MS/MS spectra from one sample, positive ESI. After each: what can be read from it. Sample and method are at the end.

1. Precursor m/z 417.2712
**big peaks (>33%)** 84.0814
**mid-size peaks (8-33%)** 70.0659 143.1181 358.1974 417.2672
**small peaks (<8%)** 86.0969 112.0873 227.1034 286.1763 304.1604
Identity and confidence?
Precursor loses C3H9N to 358.1974. Low-mass fragments fit 143.1181 C7H15N2O+, 112.0873 C5H10N3+, 86.0969 C5H12N+, 84.0814 C5H10N+. Ranked ion formulas (unconfirmed): C19H37N4O6+ (score 0.15, explains 84%). Retention time: 3.2 min.

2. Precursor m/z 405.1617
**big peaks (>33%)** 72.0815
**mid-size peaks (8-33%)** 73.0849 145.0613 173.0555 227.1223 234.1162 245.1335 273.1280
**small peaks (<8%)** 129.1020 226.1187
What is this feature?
Tentative composition C15H25N4O9+. Retention time: 3.2 min.
Fragment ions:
- 72.0815 C4H10N+
- 129.1020 C6H13N2O+
- 145.0613 C5H9N2O3+
- 173.0555 C6H9N2O4+
- 226.1187 C10H16N3O3+

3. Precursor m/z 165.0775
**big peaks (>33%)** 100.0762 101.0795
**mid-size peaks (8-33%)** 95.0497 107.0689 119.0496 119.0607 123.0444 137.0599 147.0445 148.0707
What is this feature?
Low-mass fragments fit 123.0444 C7H7O2+, 119.0607 C7H7N2+, 100.0762 C5H10NO+, 95.0497 C6H7O+. Retention time: 2.9 min.

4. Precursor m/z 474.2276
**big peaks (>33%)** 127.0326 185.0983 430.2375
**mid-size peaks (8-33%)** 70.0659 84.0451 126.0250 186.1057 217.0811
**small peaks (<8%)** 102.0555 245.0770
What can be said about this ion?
Precursor loses CO2 to 430.2375. Low-mass fragments fit 102.0555 C4H8NO2+, 84.0451 C4H6NO+. Retention time: 3.2 min.

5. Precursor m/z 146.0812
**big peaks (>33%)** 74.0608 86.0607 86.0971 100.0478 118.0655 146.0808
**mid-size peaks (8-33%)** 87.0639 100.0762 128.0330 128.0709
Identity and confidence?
Likely formula C6H11NO3 ([M+H]+, ion C6H12NO3+). Retention time: 2.7 min.
Fragment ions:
- 74.0608 C3H8NO+ (C3H4O2 lost)
- 86.0607 C4H8NO+ (C2H4O2 lost)
- 100.0762 C5H10NO+ (CH2O2 lost)
- 128.0709 C6H10NO2+ (H2O lost)
- 146.0808 C6H12NO3+ precursor

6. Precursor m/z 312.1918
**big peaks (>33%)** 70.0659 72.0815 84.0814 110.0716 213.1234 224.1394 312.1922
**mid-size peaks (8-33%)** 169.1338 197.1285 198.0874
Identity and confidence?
Tentatively Val-pro-pro, CC(C)C(N)C(=O)N1CCCC1C(=O)N1CCCC1C(=O)O or a related isomer (C15H25N3O4, [M+H]+). Retention time: 2.8 min.
Ranked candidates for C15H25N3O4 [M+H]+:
- Val-pro-pro, CC(C)C(N)C(=O)N1CCCC1C(=O)N1CCCC1C(=O)O, p=0.52
- CCCC(N)C(=O)N1CCCC1C(=O)N1CCCC1C(=O)O (in silico), p=0.06
- Pro-Val-Pro, CC(C)C(NC(=O)C1CCCN1)C(=O)N1CCCC1C(=O)O, p=0.05
- none of these, p=0.37
Fragment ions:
- 70.0659 C4H8N+
- 72.0815 C4H10N+
- 84.0814 C5H10N+
- 110.0716 C5H8N3+
- 169.1338 C9H17N2O+
- 197.1285 C10H17N2O2+
- 198.0874 C8H12N3O3+
- 213.1234 C10H17N2O3+ (C5H9NO lost)
- 224.1394 C11H18N3O2+ (C4H8O2 lost)
- 312.1922 C15H26N3O4+ precursor

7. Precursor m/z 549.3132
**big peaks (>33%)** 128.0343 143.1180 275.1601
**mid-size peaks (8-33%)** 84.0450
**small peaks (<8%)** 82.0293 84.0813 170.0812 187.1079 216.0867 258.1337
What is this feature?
Low-mass fragments fit 170.0812 C8H12NO3+, 143.1180 C7H15N2O+, 128.0343 C5H6NO3+, 84.0450 C4H6NO+. Retention time: 3.3 min.

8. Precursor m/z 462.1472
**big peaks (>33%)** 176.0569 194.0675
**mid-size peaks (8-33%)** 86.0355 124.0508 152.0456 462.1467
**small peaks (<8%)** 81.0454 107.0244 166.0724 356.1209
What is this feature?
Low-mass fragments fit 166.0724 C6H8N5O+, 152.0456 C6H6N3O2+, 124.0508 C5H6N3O+, 81.0454 C4H5N2+. Retention time: 3.2 min.

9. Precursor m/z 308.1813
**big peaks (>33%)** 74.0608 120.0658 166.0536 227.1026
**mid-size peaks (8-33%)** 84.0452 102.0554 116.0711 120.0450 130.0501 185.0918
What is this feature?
Low-mass fragments fit 130.0501 C5H8NO3+, 120.0658 C4H10NO3+, 116.0711 C5H10NO2+, 102.0554 C4H8NO2+, 74.0608 C3H8NO+. Ranked ion formulas (unconfirmed): C12H26N3O6+ (score 0.33, explains 59%). Retention time: 2.8 min.

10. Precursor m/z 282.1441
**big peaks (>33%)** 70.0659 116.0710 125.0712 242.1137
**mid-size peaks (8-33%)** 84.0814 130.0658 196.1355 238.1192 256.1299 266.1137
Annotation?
Low-mass fragments fit 130.0658 C9H8N+, 125.0712 C6H9N2O+, 116.0710 C5H10NO2+, 84.0814 C5H10N+. Retention time: 2.9 min.

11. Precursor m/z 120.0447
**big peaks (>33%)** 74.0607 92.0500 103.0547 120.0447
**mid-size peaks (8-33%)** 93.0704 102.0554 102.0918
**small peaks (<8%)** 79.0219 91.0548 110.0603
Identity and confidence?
Tentative composition C7H6NO+. Another ion of the same compound would help confirm this. Retention time: 3.1 min.

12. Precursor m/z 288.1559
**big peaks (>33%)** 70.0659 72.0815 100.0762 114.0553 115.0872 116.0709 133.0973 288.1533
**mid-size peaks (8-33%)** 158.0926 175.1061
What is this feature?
Low-mass fragments fit 158.0926 C6H12N3O2+, 133.0973 C5H13N2O2+, 116.0709 C5H10NO2+, 115.0872 C5H11N2O+, 114.0553 C5H8NO2+, 100.0762 C5H10NO+, 72.0815 C4H10N+. Ranked ion formulas (unconfirmed): C12H22N3O5+ (score 0.16, explains 75%). Retention time: 2.8 min.

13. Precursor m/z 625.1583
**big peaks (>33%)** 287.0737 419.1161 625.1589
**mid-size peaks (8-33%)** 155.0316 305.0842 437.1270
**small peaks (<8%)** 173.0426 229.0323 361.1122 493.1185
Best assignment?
Likely formula C22H34O19 ([M+Na]+, ion C22H34NaO19+). Likely class: Organooxygen compounds. Retention time: 3.0 min.
Ranked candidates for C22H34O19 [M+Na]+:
- Ribocitrin, O=C(O)CCC(CC(=O)O)(OC1OC(CO)C(OC2OC(CO)C(O)C2OC2OC(CO)C(O)C2O)C1O)C(=O)O, p=0.46
- O=C(O)CCC(CC(=O)O)(OC1OC(CO)C(OC2OC(CO)C(O)C2O)C1OC1OC(CO)C(O)C1O)C(=O)O, p=0.18
- none of these, p=0.36
Fragment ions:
- 155.0316 C5H8NaO4+
- 173.0426 C5H10NaO5+
- 229.0323 C7H10NaO7+
- 287.0737 C10H16NaO8+
- 305.0842 C10H18NaO9+
- 419.1161 C15H24NaO12+
- 437.1270 C15H26NaO13+
- 625.1589 C22H34NaO19+ precursor

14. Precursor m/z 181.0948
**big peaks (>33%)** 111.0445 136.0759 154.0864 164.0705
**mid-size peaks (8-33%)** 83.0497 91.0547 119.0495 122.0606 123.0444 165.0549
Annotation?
Tentative composition C7H14N2NaO2+. Another ion of the same compound would help confirm this. Some main peaks are unassigned, so the spectrum may be mixed. Retention time: 3.3 min.

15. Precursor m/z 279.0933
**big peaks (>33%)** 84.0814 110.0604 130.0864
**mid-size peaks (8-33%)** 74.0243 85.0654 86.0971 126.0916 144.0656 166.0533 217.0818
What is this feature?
Low-mass fragments fit 144.0656 C6H10NO3+, 126.0916 C7H12NO+, 110.0604 C6H8NO+, 86.0971 C5H12N+, 84.0814 C5H10N+, 74.0243 C2H4NO2+. Ranked ion formulas (unconfirmed): C8H15N4O7+ (score 0.20, explains 78%). Retention time: 3.5 min.

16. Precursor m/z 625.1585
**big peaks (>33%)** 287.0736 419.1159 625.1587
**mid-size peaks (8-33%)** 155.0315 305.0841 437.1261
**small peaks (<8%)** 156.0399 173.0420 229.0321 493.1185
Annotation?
Likely formula C22H34O19 ([M+Na]+, ion C22H34NaO19+). Likely class: Organooxygen compounds. Retention time: 3.5 min.
Ranked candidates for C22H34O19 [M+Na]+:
- Ribocitrin, O=C(O)CCC(CC(=O)O)(OC1OC(CO)C(OC2OC(CO)C(O)C2OC2OC(CO)C(O)C2O)C1O)C(=O)O, p=0.46
- O=C(O)CCC(CC(=O)O)(OC1OC(CO)C(OC2OC(CO)C(O)C2O)C1OC1OC(CO)C(O)C1O)C(=O)O, p=0.18
- none of these, p=0.36
Fragment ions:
- 155.0315 C5H8NaO4+
- 229.0321 C7H10NaO7+
- 287.0736 C10H16NaO8+
- 305.0841 C10H18NaO9+
- 419.1159 C15H24NaO12+
- 437.1261 C15H26NaO13+
- 625.1587 C22H34NaO19+ precursor

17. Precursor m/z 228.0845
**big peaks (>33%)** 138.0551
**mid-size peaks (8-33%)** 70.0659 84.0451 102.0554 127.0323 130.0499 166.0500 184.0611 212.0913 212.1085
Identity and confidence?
Likely formula C8H15NO5 ([M+Na]+, ion C8H15NNaO5+). Another ion of the same compound would help confirm this. Retention time: 3.4 min.
Fragment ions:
- 70.0659 C4H8N+
- 84.0451 C4H6NO+
- 102.0554 C4H8NO2+
- 130.0499 C5H8NO3+ (C3H7NaO2 lost)
- 138.0551 C7H8NO2+ (CH7NaO3 lost)

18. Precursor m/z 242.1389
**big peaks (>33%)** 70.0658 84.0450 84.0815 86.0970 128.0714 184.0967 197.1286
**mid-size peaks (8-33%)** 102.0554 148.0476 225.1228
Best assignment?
Likely formula C12H19NO4 ([M+H]+, ion C12H20NO4+). Retention time: 3.1 min.
Fragment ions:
- 70.0658 C4H8N+
- 84.0450 C4H6NO+
- 84.0815 C5H10N+
- 86.0970 C5H12N+
- 102.0554 C4H8NO2+
- 128.0714 C6H10NO2+
- 184.0967 C9H14NO3+ (C3H6O lost)

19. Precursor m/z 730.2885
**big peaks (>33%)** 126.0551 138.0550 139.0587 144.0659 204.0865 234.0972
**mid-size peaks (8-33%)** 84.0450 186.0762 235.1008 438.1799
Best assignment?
Likely formula C28H47N3O19 ([M+H]+, ion C28H48N3O19+). Likely class: Organooxygen compounds. Retention time: 3.5 min.
Fragment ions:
- 84.0450 C4H6NO+
- 126.0551 C6H8NO2+
- 138.0550 C7H8NO2+
- 144.0659 C6H10NO3+
- 186.0762 C8H12NO4+
- 204.0865 C8H14NO5+
- 234.0972 C9H16NO6+

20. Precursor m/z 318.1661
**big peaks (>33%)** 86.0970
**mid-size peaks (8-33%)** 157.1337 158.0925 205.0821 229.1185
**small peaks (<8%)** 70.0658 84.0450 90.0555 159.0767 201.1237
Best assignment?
Tentatively Ile-Asp-Ala, CCC(C)C(N)C(=O)NC(CC(=O)O)C(=O)NC(C)C(=O)O or a related isomer (C13H23N3O6, [M+H]+). Likely class: Polypeptides. Retention time: 2.9 min.
Ranked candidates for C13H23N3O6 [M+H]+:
- Ile-Asp-Ala, CCC(C)C(N)C(=O)NC(CC(=O)O)C(=O)NC(C)C(=O)O, p=0.25
- Leu-Asp-Ala, CC(C)CC(N)C(=O)NC(CC(=O)O)C(=O)NC(C)C(=O)O, p=0.09
- none of these, p=0.66
Fragment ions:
- 70.0658 C4H8N+
- 84.0450 C4H6NO+
- 86.0970 C5H12N+
- 90.0555 C3H8NO2+
- 157.1337 C8H17N2O+
- 158.0925 C6H12N3O2+
- 159.0767 C6H11N2O3+
- 201.1237 C9H17N2O3+
- 205.0821 C7H13N2O5+
- 229.1185 C10H17N2O4+ (C3H7NO2 lost)

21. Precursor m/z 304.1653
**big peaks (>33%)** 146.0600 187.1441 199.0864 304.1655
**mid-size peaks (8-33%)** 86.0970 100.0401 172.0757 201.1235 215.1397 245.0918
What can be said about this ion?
Tentative composition C16H22N3O3+. Retention time: 3.4 min.
Fragment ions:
- 86.0970 C5H12N+
- 100.0401 C4H6NO2+
- 146.0600 C9H8NO+
- 172.0757 C11H10NO+
- 199.0864 C12H11N2O+
- 201.1235 C9H17N2O3+
- 215.1397 C10H19N2O3+ (C6H3N lost)
- 245.0918 C13H13N2O3+ (C3H9N lost)
- 304.1655 C16H22N3O3+ precursor

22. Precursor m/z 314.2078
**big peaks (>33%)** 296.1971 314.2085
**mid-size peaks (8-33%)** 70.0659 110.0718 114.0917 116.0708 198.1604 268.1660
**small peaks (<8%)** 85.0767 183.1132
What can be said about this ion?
Likely formula C15H27N3O4 ([M+H]+, ion C15H28N3O4+). Retention time: 3.2 min.
Fragment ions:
- 70.0659 C4H8N+
- 85.0767 C4H9N2+
- 110.0718 C5H8N3+
- 114.0917 C6H12NO+
- 116.0708 C5H10NO2+
- 183.1132 C9H15N2O2+
- 198.1604 C10H20N3O+
- 268.1660 C13H22N3O3+ (C2H6O lost)
- 296.1971 C15H26N3O3+ (H2O lost)
- 314.2085 C15H28N3O4+ precursor

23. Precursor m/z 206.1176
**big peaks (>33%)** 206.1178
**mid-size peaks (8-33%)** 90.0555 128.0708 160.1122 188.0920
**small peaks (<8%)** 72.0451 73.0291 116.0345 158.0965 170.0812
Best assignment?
Tentative composition C12H16NO2+. Retention time: 3.3 min.
Fragment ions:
- 72.0451 C3H6NO+
- 73.0291 C3H5O2+
- 90.0555 C3H8NO2+
- 128.0708 C6H10NO2+ (C6H6 lost)
- 158.0965 C11H12N+ (CH4O2 lost)
- 160.1122 C11H14N+ (CH2O2 lost)
- 206.1178 C12H16NO2+ precursor

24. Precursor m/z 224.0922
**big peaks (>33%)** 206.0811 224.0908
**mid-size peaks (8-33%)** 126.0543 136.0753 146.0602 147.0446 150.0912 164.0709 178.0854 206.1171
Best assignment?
Tentative composition C11H14NO4+. Retention time: 3.0 min.
Fragment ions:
- 126.0543 C6H8NO2+ (C5H6O2 lost)
- 136.0753 C8H10NO+ (C3H4O3 lost)
- 146.0602 C9H8NO+ (C2H6O3 lost)
- 147.0446 C9H7O2+ (C2H7NO2 lost)
- 150.0912 C9H12NO+ (C2H2O3 lost)
- 164.0709 C9H10NO2+ (C2H4O2 lost)
- 206.0811 C11H12NO3+ (H2O lost)
- 224.0908 C11H14NO4+ precursor

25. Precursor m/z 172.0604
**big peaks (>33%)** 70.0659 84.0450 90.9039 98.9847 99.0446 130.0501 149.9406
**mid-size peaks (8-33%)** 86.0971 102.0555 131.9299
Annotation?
Likely formula C7H9NO4 ([M+H]+, ion C7H10NO4+). Retention time: 3.0 min.
Fragment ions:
- 70.0659 C4H8N+
- 84.0450 C4H6NO+ (C3H4O3 lost)
- 99.0446 C5H7O2+ (C2H3NO2 lost)
- 102.0555 C4H8NO2+ (C3H2O2 lost)
- 130.0501 C5H8NO3+ (C2H2O lost)

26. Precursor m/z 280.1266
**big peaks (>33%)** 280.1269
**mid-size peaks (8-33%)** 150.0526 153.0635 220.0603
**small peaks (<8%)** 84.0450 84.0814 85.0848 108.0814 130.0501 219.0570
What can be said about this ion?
Likely formula C11H19N3O4 ([M+Na]+, ion C11H19N3NaO4+). Likely class: Carboxylic acids and derivatives. Another ion of the same compound would help confirm this. Retention time: 3.6 min.
Fragment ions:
- 84.0450 C4H6NO+
- 84.0814 C5H10N+
- 108.0814 C7H10N+
- 130.0501 C5H8NO3+
- 150.0526 C6H9NNaO2+
- 153.0635 C5H10N2NaO2+
- 280.1269 C11H19N3NaO4+ precursor

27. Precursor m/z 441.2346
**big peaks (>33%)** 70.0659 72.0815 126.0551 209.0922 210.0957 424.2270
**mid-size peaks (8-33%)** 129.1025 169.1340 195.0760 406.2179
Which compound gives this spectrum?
Low-mass fragments fit 169.1340 C9H17N2O+, 129.1025 C6H13N2O+, 126.0551 C6H8NO2+, 72.0815 C4H10N+. Retention time: 3.0 min.

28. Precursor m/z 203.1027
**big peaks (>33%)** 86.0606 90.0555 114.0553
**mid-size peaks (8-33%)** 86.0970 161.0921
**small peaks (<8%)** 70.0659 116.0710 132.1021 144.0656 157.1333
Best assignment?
Tentatively 2-[[(2S)-2-acetamidopropanoyl]amino]propanoic acid, CC(=O)NC(C)C(=O)NC(C)C(=O)O or a related isomer (C8H14N2O4, [M+H]+). Likely class: Carboxylic acids and derivatives. Retention time: 2.9 min.
Ranked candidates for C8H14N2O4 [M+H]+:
- 2-[[(2S)-2-acetamidopropanoyl]amino]propanoic acid, CC(=O)NC(C)C(=O)NC(C)C(=O)O, p=0.51
- none of these, p=0.49
Fragment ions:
- 86.0606 C4H8NO+
- 86.0970 C5H12N+
- 90.0555 C3H8NO2+
- 114.0553 C5H8NO2+ (C3H7NO2 lost)
- 132.1021 C6H14NO2+ (C2HNO2 lost)
- 161.0921 C6H13N2O3+ (C2H2O lost)

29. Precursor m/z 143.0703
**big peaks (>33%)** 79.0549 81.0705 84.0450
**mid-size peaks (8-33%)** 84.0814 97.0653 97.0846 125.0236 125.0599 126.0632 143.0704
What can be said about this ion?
Precursor loses H2O to 125.0599, CH2O2 to 97.0653, CH2O2 + H2O to 79.0549. Low-mass fragments fit 125.0599 C7H9O2+, 97.0653 C6H9O+, 84.0450 C4H6NO+, 81.0705 C6H9+, 79.0549 C6H7+. Retention time: 3.2 min.

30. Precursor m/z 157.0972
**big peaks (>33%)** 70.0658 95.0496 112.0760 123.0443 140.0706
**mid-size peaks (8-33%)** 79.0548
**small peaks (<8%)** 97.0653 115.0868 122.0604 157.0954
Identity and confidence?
Likely formula C7H12N2O2 ([M+H]+, ion C7H13N2O2+). Retention time: 2.8 min.
Fragment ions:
- 70.0658 C4H8N+ (C3H5NO2 lost)
- 79.0548 C6H7+ (CH6N2O2 lost)
- 95.0496 C6H7O+ (CH6N2O lost)
- 97.0653 C6H9O+ (CH4N2O lost)
- 112.0760 C6H10NO+ (CH3NO lost)
- 115.0868 C5H11N2O+ (C2H2O lost)
- 122.0604 C7H8NO+ (H2O + NH3 lost)
- 140.0706 C7H10NO2+ (NH3 lost)

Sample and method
Sample origin: Streptomyces pratensis
Instrument: Q Exactive
Extract: PBS
Genotype: wild type
Medium: SY
Project: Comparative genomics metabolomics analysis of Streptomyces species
